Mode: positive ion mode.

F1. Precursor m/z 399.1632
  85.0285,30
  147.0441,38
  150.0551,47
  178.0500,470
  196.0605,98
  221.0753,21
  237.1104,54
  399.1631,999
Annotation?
Best ion formula, uncertain: C17H28NaO9+. This ion alone may not settle the call. Observed at 1.9 min.

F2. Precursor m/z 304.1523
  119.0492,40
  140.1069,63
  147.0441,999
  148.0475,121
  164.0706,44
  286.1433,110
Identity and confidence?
C17H22NO4+; most likely C17H21NO4 as [M+H]+. No structure assigned. Confidence 0.86. Observed at 2.2 min.
Peak formulas, by exact mass: 119.0492 C8H7O+; 140.1069 C8H14NO+; 147.0441 C9H7O2+; 164.0706 C9H10NO2+; 286.1433 C17H20NO3+ (H2O lost)

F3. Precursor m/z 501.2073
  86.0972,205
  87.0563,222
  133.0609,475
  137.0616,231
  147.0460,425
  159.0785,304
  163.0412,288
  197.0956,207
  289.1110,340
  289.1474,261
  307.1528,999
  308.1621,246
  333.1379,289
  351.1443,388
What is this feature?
Fragments with one fitting formula: 87.0563 C3H7N2O+, 86.0972 C5H12N+. Possible markers: 86.0972 (leucine or isoleucine immonium). Observed at 2.3 min.

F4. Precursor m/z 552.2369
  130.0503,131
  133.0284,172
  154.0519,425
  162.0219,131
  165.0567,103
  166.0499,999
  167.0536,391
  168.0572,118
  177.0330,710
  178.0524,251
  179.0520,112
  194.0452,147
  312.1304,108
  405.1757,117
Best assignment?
Fragments with one fitting formula: 130.0503 C5H8NO3+. Observed at 2.3 min.

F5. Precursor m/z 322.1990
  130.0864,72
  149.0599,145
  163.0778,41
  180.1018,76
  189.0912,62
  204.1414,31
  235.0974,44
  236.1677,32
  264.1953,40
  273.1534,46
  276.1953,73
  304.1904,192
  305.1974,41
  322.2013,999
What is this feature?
No annotation. Observed at 2.7 min.

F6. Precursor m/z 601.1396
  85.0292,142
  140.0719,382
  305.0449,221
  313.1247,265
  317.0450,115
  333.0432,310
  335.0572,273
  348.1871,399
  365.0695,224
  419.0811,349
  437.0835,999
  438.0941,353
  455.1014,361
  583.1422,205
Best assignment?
Ranked ion formulas (unconfirmed): C19H30N4O16P+, score 0.11. Fragments with one fitting formula: 85.0292 C4H5O2+. Observed at 3.0 min.

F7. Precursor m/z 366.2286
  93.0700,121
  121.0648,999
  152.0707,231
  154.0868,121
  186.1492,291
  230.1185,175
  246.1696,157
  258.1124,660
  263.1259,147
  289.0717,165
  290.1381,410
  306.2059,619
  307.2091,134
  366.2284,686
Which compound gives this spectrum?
Best ion formula, uncertain: C20H32NO5+. Confidence 0.87. Observed at 3.1 min.
Peak formulas, by exact mass: 93.0700 C7H9+; 121.0648 C8H9O+; 152.0707 C8H10NO2+; 154.0868 C8H12NO2+; 186.1492 C10H20NO2+; 246.1696 C12H24NO4+; 306.2059 C18H28NO3+ (C2H4O2 lost); 366.2284 C20H32NO5+ precursor

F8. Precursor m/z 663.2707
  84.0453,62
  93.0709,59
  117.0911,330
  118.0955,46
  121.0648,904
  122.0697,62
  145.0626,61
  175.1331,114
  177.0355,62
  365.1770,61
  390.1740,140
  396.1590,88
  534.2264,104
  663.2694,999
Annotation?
Neutral losses: C5H7NO3 to 534.2264. Fragments with one fitting formula: 93.0709 C7H9+, 84.0453 C4H6NO+. Observed at 3.3 min.

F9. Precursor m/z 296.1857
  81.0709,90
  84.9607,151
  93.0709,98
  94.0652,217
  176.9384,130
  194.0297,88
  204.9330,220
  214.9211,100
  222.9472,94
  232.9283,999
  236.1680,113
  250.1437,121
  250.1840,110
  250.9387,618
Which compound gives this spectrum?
Neutral losses: C2H6O to 250.1437. Fragments with one fitting formula: 94.0652 C6H8N+, 93.0709 C7H9+, 81.0709 C6H9+. Observed at 3.4 min.

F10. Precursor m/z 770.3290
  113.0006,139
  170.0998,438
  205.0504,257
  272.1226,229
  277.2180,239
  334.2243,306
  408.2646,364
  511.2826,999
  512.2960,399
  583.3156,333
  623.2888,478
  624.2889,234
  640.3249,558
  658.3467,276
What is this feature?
Unassigned. Observed at 3.8 min.

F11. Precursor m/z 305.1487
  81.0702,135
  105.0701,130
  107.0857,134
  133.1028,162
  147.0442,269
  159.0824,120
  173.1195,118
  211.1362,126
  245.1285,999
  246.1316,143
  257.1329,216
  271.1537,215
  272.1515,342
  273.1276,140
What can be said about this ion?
Neutral losses: C2H4O2 to 245.1285. Fragments with one fitting formula: 107.0857 C8H11+, 105.0701 C8H9+, 81.0702 C6H9+. Observed at 3.8 min.

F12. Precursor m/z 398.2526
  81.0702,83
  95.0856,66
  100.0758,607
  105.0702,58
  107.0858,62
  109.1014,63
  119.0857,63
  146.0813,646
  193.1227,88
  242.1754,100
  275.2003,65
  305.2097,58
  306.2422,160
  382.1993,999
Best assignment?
Fragments with one fitting formula: 146.0813 C6H12NO3+, 119.0857 C9H11+, 109.1014 C8H13+, 107.0858 C8H11+, 105.0702 C8H9+, 95.0856 C7H11+, 81.0702 C6H9+. Observed at 3.9 min.

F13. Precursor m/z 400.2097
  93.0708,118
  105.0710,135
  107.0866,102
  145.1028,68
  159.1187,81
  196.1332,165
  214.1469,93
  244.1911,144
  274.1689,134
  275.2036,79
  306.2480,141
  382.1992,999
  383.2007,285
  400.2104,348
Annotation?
Best ion formula, uncertain: C21H31NNaO5+. Confidence 0.57. Observed at 4.0 min.
Peak formulas, by exact mass: 93.0708 C7H9+; 196.1332 C11H18NO2+; 244.1911 C13H26NO3+; 382.1992 C21H29NNaO4+ (H2O lost); 400.2104 C21H31NNaO5+ precursor

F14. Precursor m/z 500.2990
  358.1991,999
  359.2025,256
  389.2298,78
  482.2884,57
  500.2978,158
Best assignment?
Best ion formula, uncertain: C27H43NNaO6+. Confidence 0.79. Observed at 4.0 min.
Peak formulas, by exact mass: 358.1991 C19H29NNaO4+; 389.2298 C21H34NaO5+; 482.2884 C27H41NNaO5+ (H2O lost); 500.2978 C27H43NNaO6+ precursor

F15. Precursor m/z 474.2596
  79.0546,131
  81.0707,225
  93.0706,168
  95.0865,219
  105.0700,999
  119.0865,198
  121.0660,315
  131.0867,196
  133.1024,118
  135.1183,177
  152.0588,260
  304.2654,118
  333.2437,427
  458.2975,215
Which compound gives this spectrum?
Tentatively the lipid LPE 18:4 (C23H40NO7P, [M+H]+). Confidence 0.69. Observed at 4.1 min.
Peak formulas, by exact mass: 79.0546 C6H7+; 81.0707 C6H9+; 93.0706 C7H9+; 95.0865 C7H11+; 105.0700 C8H9+; 119.0865 C9H11+; 304.2654 C20H34NO+; 333.2437 C21H33O3+

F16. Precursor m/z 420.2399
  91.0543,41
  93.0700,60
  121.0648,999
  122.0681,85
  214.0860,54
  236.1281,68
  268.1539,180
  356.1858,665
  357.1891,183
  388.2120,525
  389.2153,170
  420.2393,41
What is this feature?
Neutral losses: CH4O to 388.2120. Fragments with one fitting formula: 93.0700 C7H9+. Observed at 4.5 min.

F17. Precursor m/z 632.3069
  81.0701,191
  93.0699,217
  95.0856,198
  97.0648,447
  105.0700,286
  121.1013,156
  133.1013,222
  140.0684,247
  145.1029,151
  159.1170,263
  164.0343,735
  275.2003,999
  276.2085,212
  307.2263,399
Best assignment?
Fragments with one fitting formula: 159.1170 C12H15+, 105.0700 C8H9+, 95.0856 C7H11+, 93.0699 C7H9+, 81.0701 C6H9+. Observed at 4.5 min.

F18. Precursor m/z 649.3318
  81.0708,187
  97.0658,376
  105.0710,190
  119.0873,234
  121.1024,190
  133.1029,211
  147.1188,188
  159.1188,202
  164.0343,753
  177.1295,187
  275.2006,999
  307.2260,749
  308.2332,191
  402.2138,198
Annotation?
Fragments with one fitting formula: 97.0658 C6H9O+, 81.0708 C6H9+. Observed at 4.5 min.

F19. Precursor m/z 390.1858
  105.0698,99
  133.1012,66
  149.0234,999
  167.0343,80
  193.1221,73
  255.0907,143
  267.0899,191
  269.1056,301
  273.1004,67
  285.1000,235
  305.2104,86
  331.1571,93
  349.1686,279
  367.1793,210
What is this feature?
Fragments with one fitting formula: 105.0698 C8H9+. Observed at 4.7 min.

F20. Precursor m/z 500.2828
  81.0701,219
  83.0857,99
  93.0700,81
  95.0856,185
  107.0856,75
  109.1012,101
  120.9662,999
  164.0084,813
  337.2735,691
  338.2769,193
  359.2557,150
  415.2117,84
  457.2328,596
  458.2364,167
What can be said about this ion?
Fragments with one fitting formula: 109.1012 C8H13+, 107.0856 C8H11+, 95.0856 C7H11+, 93.0700 C7H9+, 83.0857 C6H11+, 81.0701 C6H9+. Observed at 5.0 min.

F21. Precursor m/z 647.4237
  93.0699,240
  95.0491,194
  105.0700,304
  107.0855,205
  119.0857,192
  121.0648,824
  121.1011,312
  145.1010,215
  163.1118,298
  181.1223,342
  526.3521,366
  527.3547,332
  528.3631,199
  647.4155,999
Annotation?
Ranked ion formulas (unconfirmed): C30H63O14+, score 0.38. Fragments with one fitting formula: 145.1010 C11H13+, 119.0857 C9H11+, 107.0855 C8H11+, 105.0700 C8H9+, 93.0699 C7H9+. Observed at 5.1 min.

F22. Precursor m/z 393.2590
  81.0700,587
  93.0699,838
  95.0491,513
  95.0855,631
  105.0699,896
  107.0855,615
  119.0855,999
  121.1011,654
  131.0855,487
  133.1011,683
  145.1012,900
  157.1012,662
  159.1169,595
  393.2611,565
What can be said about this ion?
Ranked ion formulas (unconfirmed): C18H37N2O7+, score 0.25; C30H33+, score 0.20. Fragments with one fitting formula: 159.1169 C12H15+, 157.1012 C12H13+, 145.1012 C11H13+, 131.0855 C10H11+, 119.0855 C9H11+, 107.0855 C8H11+, 105.0699 C8H9+, 95.0855 C7H11+, 93.0699 C7H9+, 81.0700 C6H9+. Observed at 5.5 min.

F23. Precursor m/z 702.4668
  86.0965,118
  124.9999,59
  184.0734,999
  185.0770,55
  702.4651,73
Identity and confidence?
Best ion formula, uncertain: C37H69NO9P+. Observed at 5.5 min.
Peak formulas, by exact mass: 86.0965 C5H12N+; 124.9999 C2H6O4P+; 184.0734 C5H15NO4P+; 702.4651 C37H69NO9P+ precursor

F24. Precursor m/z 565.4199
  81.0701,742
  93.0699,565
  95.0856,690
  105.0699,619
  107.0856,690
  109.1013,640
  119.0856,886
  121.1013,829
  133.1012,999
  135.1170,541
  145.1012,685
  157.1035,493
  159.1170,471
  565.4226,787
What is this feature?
Best ion formula, uncertain: C32H57N2O6+. This ion alone may not settle the call. Confidence 0.60. Observed at 5.6 min.
Peak formulas, by exact mass: 81.0701 C6H9+; 93.0699 C7H9+; 95.0856 C7H11+; 105.0699 C8H9+; 107.0856 C8H11+; 109.1013 C8H13+; 119.0856 C9H11+; 135.1170 C10H15+; 145.1012 C11H13+; 159.1170 C12H15+; 565.4226 C32H57N2O6+ precursor

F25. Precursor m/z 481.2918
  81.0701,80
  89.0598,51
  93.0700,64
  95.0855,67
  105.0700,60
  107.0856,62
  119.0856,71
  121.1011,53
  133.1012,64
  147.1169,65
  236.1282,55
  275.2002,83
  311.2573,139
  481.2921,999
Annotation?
Best ion formula, uncertain: C28H42NaO5+. This ion alone may not settle the call. Confidence 0.74. Observed at 5.7 min.
Peak formulas, by exact mass: 81.0701 C6H9+; 93.0700 C7H9+; 95.0855 C7H11+; 105.0700 C8H9+; 107.0856 C8H11+; 119.0856 C9H11+; 147.1169 C11H15+; 275.2002 C18H27O2+; 481.2921 C28H42NaO5+ precursor

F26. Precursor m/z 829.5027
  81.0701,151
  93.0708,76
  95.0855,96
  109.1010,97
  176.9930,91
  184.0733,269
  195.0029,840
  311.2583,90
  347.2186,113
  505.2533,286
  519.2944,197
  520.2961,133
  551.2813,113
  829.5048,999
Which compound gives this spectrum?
Fragments with one fitting formula: 109.1010 C8H13+, 95.0855 C7H11+, 93.0708 C7H9+, 81.0701 C6H9+. Observed at 5.7 min.

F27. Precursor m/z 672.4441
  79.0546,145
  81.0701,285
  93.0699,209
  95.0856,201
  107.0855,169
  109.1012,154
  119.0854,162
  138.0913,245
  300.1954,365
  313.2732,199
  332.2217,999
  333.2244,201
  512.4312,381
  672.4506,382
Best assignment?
Best ion formula, uncertain: C37H63NNaO8+. This ion alone may not settle the call. Confidence 0.78. Observed at 5.7 min.
Peak formulas, by exact mass: 79.0546 C6H7+; 81.0701 C6H9+; 93.0699 C7H9+; 95.0856 C7H11+; 107.0855 C8H11+; 109.1012 C8H13+; 119.0854 C9H11+; 138.0913 C8H12NO+; 300.1954 C19H26NO2+; 313.2732 C19H37O3+; 672.4506 C37H63NNaO8+ precursor

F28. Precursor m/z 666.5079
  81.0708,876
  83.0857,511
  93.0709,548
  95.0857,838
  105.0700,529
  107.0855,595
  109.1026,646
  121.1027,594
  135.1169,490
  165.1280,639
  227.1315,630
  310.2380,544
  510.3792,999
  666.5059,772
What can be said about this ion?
Best ion formula, uncertain: C42H68NO5+. Observed at 6.0 min.

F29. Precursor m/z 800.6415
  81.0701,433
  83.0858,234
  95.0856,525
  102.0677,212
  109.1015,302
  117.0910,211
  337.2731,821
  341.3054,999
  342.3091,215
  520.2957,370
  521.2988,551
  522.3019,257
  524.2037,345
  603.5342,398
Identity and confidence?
Fragments with one fitting formula: 109.1015 C8H13+, 95.0856 C7H11+, 83.0858 C6H11+, 81.0701 C6H9+. Observed at 6.2 min.

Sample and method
Organism or sample type: Zea mays with Bacillus subtilis
Mass spectrometer: Q-Exactive
Preparation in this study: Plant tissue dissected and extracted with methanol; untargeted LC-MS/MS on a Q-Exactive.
Extract: methanol
Treatment: Bacillus subtilis inoculation
Material: corn plant tissue
Study: Corn-Bacillus Interaction V
Tags: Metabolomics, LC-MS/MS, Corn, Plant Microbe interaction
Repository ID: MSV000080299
